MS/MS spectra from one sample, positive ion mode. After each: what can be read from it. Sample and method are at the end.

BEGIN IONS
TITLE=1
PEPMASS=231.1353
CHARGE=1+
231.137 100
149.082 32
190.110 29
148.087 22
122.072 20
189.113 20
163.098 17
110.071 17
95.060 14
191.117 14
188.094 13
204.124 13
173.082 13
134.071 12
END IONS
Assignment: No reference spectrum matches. No confident formula. Mass differences fit HCN to 204.124. Small ions: 173.082 C9H9N4+, 163.098 C8H11N4+, 149.082 C7H9N4+, 148.087 C8H10N3+, 134.071 C7H8N3+, 122.072 C6H8N3+, 110.071 C5H8N3+, 95.060 C5H7N2+. Commonly read as 110.071 (histidine immonium), though other structures fit. It comes off at 5.0 min.

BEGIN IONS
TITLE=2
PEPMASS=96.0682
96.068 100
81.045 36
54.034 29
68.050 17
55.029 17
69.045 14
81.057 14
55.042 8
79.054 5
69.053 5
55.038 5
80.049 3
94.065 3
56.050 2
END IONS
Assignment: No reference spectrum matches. No confident formula. Small ions: 81.045 C4H5N2+, 80.049 C5H6N+, 69.045 C3H5N2+, 68.050 C4H6N+, 56.050 C3H6N+, 55.029 C2H3N2+, 54.034 C3H4N+. It comes off at 5.0 min.

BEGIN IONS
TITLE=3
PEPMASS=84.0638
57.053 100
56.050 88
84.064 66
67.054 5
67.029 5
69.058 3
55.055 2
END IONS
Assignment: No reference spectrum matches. No confident formula. Mass differences fit HCN to 57.053. It comes off at 5.1 min.

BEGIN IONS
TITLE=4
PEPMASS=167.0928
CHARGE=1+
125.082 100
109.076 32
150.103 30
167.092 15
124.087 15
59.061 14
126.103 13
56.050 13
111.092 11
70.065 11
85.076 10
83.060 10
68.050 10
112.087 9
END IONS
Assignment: Ion C7H11N4O+, likely [M+H]+ of C7H10N4O; structure open. Likely class: Organonitrogen compounds. It comes off at 5.1 min.
Possible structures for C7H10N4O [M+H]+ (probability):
CC(=O)Nc1nc(C)nc(C)n1 (in silico), p=0.09
CC(=O)Nc1nnc(C)c(C)n1 (in silico), p=0.05
N-(4-amino-2-methylpyrimidin-5-yl)acetamide, CC(=O)Nc1cnc(C)nc1N, p=0.04
none of these, p=0.82
Peaks:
167.092 = C7H11N4O+ (precursor)
125.082 = C5H9N4+ (loss of C2H2O)
124.087 = C6H10N3+ (loss of HNCO)
112.087 = C5H10N3+ (loss of C2HNO)
111.092 = C6H11N2+ (loss of CN2O)
109.076 = C6H9N2+ (loss of CH2N2O)
85.076 = C4H9N2+ (loss of C3H2N2O)
83.060 = C4H7N2+ (loss of C3H4N2O)
70.065 = C4H8N+ (loss of C3H3N3O)
68.050 = C4H6N+ (loss of C3H5N3O)
59.061 = C2H7N2+ (loss of C5H4N2O)
56.050 = C3H6N+ (loss of C4H5N3O)

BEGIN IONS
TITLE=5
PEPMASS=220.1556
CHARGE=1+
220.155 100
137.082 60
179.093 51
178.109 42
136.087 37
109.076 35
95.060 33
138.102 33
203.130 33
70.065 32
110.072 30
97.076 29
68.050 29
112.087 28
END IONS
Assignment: Ion formula probably C11H18N5+. It comes off at 5.2 min.
Peaks:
220.155 = C11H18N5+ (precursor)
203.130 = C11H15N4+ (loss of NH3)
178.109 = C8H12N5+ (loss of C3H6)
138.102 = C7H12N3+ (loss of C4H6N2)
137.082 = C6H9N4+ (loss of C5H9N)
136.087 = C7H10N3+ (loss of C4H8N2)
112.087 = C5H10N3+ (loss of C6H8N2)
110.072 = C5H8N3+ (loss of C6H10N2)
109.076 = C6H9N2+ (loss of C5H9N3)
97.076 = C5H9N2+ (loss of C6H9N3)
95.060 = C5H7N2+ (loss of C6H11N3)
70.065 = C4H8N+ (loss of C7H10N4)
68.050 = C4H6N+ (loss of C7H12N4)

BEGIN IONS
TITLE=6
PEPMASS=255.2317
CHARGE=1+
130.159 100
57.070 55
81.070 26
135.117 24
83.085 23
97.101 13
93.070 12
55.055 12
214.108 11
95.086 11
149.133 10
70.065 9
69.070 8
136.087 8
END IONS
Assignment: The ion is C16H31O2+. This scan alone may not settle the call. It comes off at 5.2 min.
Peaks:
135.117 = C10H15+ (loss of C6H16O2)
97.101 = C7H13+ (loss of C9H18O2)
95.086 = C7H11+ (loss of C9H20O2)
93.070 = C7H9+ (loss of C9H22O2)
83.085 = C6H11+ (loss of C10H20O2)
81.070 = C6H9+ (loss of C10H22O2)
69.070 = C5H9+ (loss of C11H22O2)
57.070 = C4H9+ (loss of C12H22O2)
55.055 = C4H7+

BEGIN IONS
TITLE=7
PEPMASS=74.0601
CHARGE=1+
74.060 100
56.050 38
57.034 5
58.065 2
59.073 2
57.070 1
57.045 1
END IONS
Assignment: [M+H]+ of C3H7NO; best candidate, uncertain: Aminoacetone, CC(=O)CN. It comes off at 5.2 min.
Possible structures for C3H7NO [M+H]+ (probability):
Aminoacetone, CC(=O)CN, p=0.52
none of these, p=0.48
Peaks:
74.060 = C3H8NO+ (precursor)
57.034 = C3H5O+ (loss of NH3)
56.050 = C3H6N+ (loss of H2O)

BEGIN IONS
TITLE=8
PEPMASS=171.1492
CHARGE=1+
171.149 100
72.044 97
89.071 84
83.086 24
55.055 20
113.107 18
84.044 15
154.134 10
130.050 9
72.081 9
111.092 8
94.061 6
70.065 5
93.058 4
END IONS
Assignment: Ion C9H19N2O+, likely [M+H]+ of C9H18N2O; structure open. It comes off at 5.2 min.
Possible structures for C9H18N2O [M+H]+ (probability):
3-Cyclohexyl-1,1-dimethylurea, CN(C)C(=O)NC1CCCCC1, p=0.27
none of these, p=0.73
Peaks:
171.149 = C9H19N2O+ (precursor)
113.107 = C6H13N2+ (loss of C3H6O)
111.092 = C6H11N2+ (loss of C3H8O)
89.071 = C3H9N2O+ (loss of C6H10)
84.044 = C4H6NO+ (loss of C5H13N)
83.086 = C6H11+ (loss of C3H8N2O)
72.081 = C4H10N+ (loss of C5H9NO)
72.044 = C3H6NO+ (loss of C6H13N)
70.065 = C4H8N+ (loss of C5H11NO)
55.055 = C4H7+ (loss of C5H12N2O)

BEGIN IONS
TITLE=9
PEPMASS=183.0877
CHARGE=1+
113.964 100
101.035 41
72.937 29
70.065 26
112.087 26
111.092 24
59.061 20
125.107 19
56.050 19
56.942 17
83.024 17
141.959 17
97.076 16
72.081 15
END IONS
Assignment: Ion formula probably C7H11N4O2+. The call may need more than this one scan. It comes off at 5.2 min.
Peaks:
112.087 = C5H10N3+ (loss of C2HNO2)
111.092 = C6H11N2+ (loss of CN2O2)
101.035 = C3H5N2O2+ (loss of C4H6N2)
97.076 = C5H9N2+ (loss of C2H2N2O2)
83.024 = C3H3N2O+ (loss of C4H8N2O)
72.081 = C4H10N+ (loss of C3HN3O2)
70.065 = C4H8N+ (loss of C3H3N3O2)
59.061 = C2H7N2+ (loss of C5H4N2O2)
56.050 = C3H6N+ (loss of C4H5N3O2)

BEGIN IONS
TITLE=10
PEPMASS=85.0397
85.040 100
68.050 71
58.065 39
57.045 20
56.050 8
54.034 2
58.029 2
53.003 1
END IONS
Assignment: Ion C3H5N2O+, likely [M+H]+ of C3H4N2O; structure open. It comes off at 5.3 min.

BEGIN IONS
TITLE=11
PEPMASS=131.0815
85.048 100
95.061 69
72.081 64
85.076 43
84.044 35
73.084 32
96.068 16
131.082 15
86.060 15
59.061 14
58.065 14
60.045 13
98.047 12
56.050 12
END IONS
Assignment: Ion C5H11N2O2+, likely [M+H]+ of C5H10N2O2; structure open. It comes off at 5.3 min.
Peaks:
131.082 = C5H11N2O2+ (precursor)
95.061 = C5H7N2+ (loss of 2 H2O)
86.060 = C4H8NO+ (loss of CH3NO)
85.076 = C4H9N2+ (loss of CH2O2)
84.044 = C4H6NO+ (loss of CH5NO)
72.081 = C4H10N+ (loss of CHNO2)
60.045 = C2H6NO+ (loss of C3H5NO)
59.061 = C2H7N2+ (loss of C3H4O2)
58.065 = C3H8N+ (loss of C2H3NO2)
56.050 = C3H6N+ (loss of C2H5NO2)

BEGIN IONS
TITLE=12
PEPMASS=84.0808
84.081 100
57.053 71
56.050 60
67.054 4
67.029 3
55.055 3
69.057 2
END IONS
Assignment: Ion C5H10N+, likely [M+H]+ of C5H9N; structure open. It comes off at 5.3 min.

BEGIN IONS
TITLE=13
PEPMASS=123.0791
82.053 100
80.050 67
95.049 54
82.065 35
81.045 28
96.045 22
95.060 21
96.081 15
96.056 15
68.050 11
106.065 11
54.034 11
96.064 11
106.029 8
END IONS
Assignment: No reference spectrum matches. No confident formula. Small ions: 96.056 C4H6N3+, 95.060 C5H7N2+, 95.049 C6H7O+, 82.065 C5H8N+, 81.045 C4H5N2+, 80.050 C5H6N+, 68.050 C4H6N+, 54.034 C3H4N+. It comes off at 5.3 min.

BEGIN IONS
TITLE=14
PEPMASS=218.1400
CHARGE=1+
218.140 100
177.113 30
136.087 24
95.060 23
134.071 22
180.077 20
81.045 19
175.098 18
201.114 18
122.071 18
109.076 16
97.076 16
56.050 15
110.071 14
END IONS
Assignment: The ion is C11H16N5+. This scan alone may not settle the call. It comes off at 5.3 min.
Peaks:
218.140 = C11H16N5+ (precursor)
201.114 = C11H13N4+ (loss of NH3)
175.098 = C9H11N4+ (loss of C2H5N)
136.087 = C7H10N3+ (loss of C4H6N2)
134.071 = C7H8N3+ (loss of C4H8N2)
122.071 = C6H8N3+ (loss of C5H8N2)
110.071 = C5H8N3+ (loss of C6H8N2)
109.076 = C6H9N2+ (loss of C5H7N3)
97.076 = C5H9N2+ (loss of C6H7N3)
95.060 = C5H7N2+ (loss of C6H9N3)
81.045 = C4H5N2+ (loss of C7H11N3)
56.050 = C3H6N+ (loss of C8H10N4)

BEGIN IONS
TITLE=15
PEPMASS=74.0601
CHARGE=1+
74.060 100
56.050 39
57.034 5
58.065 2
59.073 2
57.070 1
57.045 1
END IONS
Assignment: [M+H]+ of C3H7NO; best candidate, uncertain: Aminoacetone, CC(=O)CN. It comes off at 5.4 min.
Possible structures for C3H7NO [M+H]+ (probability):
Aminoacetone, CC(=O)CN, p=0.52
none of these, p=0.48
Peaks:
74.060 = C3H8NO+ (precursor)
57.034 = C3H5O+ (loss of NH3)
56.050 = C3H6N+ (loss of H2O)

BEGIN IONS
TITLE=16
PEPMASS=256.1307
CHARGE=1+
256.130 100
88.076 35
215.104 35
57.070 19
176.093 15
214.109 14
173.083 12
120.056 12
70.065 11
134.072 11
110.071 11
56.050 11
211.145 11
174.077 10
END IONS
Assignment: The ion is C12H14N7+. This ion alone may not settle the call. It comes off at 5.4 min.
Peaks:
256.130 = C12H14N7+ (precursor)
215.104 = C10H11N6+ (loss of C2H3N)
214.109 = C11H12N5+ (loss of CH2N2)
176.093 = C8H10N5+ (loss of C4H4N2)
174.077 = C8H8N5+ (loss of C4H6N2)
173.083 = C9H9N4+ (loss of C3H5N3)
134.072 = C7H8N3+ (loss of C5H6N4)
120.056 = C6H6N3+ (loss of C6H8N4)
110.071 = C5H8N3+ (loss of C7H6N4)
70.065 = C4H8N+ (loss of C8H6N6)
57.070 = C4H9+ (loss of C8H5N7)
56.050 = C3H6N+

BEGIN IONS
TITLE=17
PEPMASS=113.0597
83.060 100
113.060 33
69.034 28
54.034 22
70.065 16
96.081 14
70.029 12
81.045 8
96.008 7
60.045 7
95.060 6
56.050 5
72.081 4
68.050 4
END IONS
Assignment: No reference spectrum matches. No confident formula. Small ions: 83.060 C4H7N2+, 81.045 C4H5N2+, 70.029 C3H4NO+, 69.034 C4H5O+, 54.034 C3H4N+. It comes off at 5.4 min.

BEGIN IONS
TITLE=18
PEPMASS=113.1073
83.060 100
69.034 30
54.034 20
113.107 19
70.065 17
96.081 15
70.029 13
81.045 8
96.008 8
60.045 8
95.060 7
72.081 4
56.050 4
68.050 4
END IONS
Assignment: Ion C6H13N2+, likely [M+H]+ of C6H12N2; structure open. It comes off at 5.4 min.
Peaks:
113.107 = C6H13N2+ (precursor)
96.081 = C6H10N+ (loss of NH3)
83.060 = C4H7N2+ (loss of C2H6)
72.081 = C4H10N+ (loss of C2H3N)
70.065 = C4H8N+ (loss of C2H5N)
68.050 = C4H6N+ (loss of C2H7N)
56.050 = C3H6N+ (loss of C3H7N)
54.034 = C3H4N+ (loss of C3H9N)

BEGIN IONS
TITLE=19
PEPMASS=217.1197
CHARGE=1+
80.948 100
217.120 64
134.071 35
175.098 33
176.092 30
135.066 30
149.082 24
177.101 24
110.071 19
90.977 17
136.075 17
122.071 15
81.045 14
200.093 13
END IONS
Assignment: The ion is C10H13N6+. This scan alone may not settle the call. It comes off at 5.4 min.
Peaks:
217.120 = C10H13N6+ (precursor)
200.093 = C10H10N5+ (loss of NH3)
177.101 = C8H11N5+•
176.092 = C8H10N5+ (loss of C2H3N)
175.098 = C9H11N4+ (loss of CH2N2)
149.082 = C7H9N4+ (loss of C3H4N2)
136.075 = C6H8N4+•
135.066 = C6H7N4+ (loss of C4H6N2)
134.071 = C7H8N3+ (loss of C3H5N3)
122.071 = C6H8N3+ (loss of C4H5N3)
110.071 = C5H8N3+ (loss of C5H5N3)
81.045 = C4H5N2+ (loss of C6H8N4)

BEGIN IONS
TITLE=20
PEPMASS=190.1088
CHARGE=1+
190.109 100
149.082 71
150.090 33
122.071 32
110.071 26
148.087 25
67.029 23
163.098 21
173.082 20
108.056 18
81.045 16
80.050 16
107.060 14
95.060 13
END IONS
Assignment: The ion is C9H12N5+. This scan alone may not settle the call. It comes off at 5.4 min.
Peaks:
190.109 = C9H12N5+ (precursor)
173.082 = C9H9N4+ (loss of NH3)
163.098 = C8H11N4+ (loss of HCN)
150.090 = C7H10N4+•
149.082 = C7H9N4+ (loss of C2H3N)
148.087 = C8H10N3+ (loss of CH2N2)
122.071 = C6H8N3+ (loss of C3H4N2)
110.071 = C5H8N3+ (loss of C4H4N2)
108.056 = C5H6N3+ (loss of C4H6N2)
107.060 = C6H7N2+ (loss of C3H5N3)
95.060 = C5H7N2+ (loss of C4H5N3)
81.045 = C4H5N2+ (loss of C5H7N3)
80.050 = C5H6N+ (loss of C4H6N4)
67.029 = C3H3N2+ (loss of C6H9N3)

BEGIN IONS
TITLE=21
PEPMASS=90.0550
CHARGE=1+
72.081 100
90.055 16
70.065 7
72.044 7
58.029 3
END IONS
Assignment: The ion is C3H8NO2+. Much of the strong signal is not assigned to this ion. It comes off at 5.5 min.

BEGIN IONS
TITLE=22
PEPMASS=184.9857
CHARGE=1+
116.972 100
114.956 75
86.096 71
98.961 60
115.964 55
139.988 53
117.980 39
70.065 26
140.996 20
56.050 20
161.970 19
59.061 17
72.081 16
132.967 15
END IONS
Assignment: Likely inorganic or metal-containing ion. It comes off at 5.5 min.

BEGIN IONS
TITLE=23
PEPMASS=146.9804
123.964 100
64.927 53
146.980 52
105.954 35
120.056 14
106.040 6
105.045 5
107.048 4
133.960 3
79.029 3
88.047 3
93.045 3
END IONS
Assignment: Likely magnesium adduct ion: MgC2H4N2O2Cl+. It comes off at 5.5 min.

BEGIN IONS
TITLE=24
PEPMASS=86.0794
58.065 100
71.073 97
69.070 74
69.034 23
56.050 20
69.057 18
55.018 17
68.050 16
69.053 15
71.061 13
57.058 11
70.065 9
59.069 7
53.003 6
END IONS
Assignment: Ion formula probably C4H9N2+. What was isolated is the M+1 isotope of that ion. It comes off at 5.5 min.

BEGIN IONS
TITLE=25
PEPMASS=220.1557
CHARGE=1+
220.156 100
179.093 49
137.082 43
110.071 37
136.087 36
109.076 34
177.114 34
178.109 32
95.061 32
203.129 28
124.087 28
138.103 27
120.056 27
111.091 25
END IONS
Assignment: Ion formula probably C11H18N5+. It comes off at 5.5 min.
Peaks:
220.156 = C11H18N5+ (precursor)
203.129 = C11H15N4+ (loss of NH3)
178.109 = C8H12N5+ (loss of C3H6)
138.103 = C7H12N3+ (loss of C4H6N2)
137.082 = C6H9N4+ (loss of C5H9N)
136.087 = C7H10N3+ (loss of C4H8N2)
124.087 = C6H10N3+ (loss of C5H8N2)
120.056 = C6H6N3+ (loss of C5H12N2)
111.091 = C6H11N2+ (loss of C5H7N3)
110.071 = C5H8N3+ (loss of C6H10N2)
109.076 = C6H9N2+ (loss of C5H9N3)
95.061 = C5H7N2+ (loss of C6H11N3)

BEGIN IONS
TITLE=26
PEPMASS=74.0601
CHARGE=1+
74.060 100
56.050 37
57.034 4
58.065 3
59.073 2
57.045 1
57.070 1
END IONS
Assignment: [M+H]+ of C3H7NO; best candidate, uncertain: Aminoacetone, CC(=O)CN. It comes off at 5.6 min.
Possible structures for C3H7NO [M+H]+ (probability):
Aminoacetone, CC(=O)CN, p=0.51
none of these, p=0.49
Peaks:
74.060 = C3H8NO+ (precursor)
57.034 = C3H5O+ (loss of NH3)
56.050 = C3H6N+ (loss of H2O)

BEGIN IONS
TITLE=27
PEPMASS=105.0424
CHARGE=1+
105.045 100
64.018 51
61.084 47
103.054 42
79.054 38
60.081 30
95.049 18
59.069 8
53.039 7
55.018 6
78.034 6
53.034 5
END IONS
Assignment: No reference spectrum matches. No confident formula. Small ions: 53.039 C4H5+. It comes off at 5.6 min.

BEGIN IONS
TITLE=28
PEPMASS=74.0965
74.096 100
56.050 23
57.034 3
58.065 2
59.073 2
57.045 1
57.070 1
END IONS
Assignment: Ion C4H12N+, likely [M+H]+ of C4H11N; structure open. It comes off at 5.6 min.

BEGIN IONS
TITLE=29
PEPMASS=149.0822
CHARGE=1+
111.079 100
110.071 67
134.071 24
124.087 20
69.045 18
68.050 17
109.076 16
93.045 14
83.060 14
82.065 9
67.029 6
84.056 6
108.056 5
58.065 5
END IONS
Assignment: Ion formula probably C7H9N4+. Possibly formed in the source. It comes off at 5.6 min.
Peaks:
110.071 = C5H8N3+ (loss of C2HN)
109.076 = C6H9N2+ (loss of CN2)
108.056 = C5H6N3+ (loss of C2H3N)
93.045 = C5H5N2+ (loss of C2H4N2)
84.056 = C3H6N3+ (loss of C4H3N)
83.060 = C4H7N2+ (loss of C3H2N2)
82.065 = C5H8N+ (loss of C2HN3)
69.045 = C3H5N2+ (loss of C4H4N2)
68.050 = C4H6N+ (loss of C3H3N3)
67.029 = C3H3N2+ (loss of C4H6N2)

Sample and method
Instrument: Q Exactive
Run type: blank
Method: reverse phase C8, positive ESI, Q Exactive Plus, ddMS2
Title: Mice GIMap Large-Intestine Positive
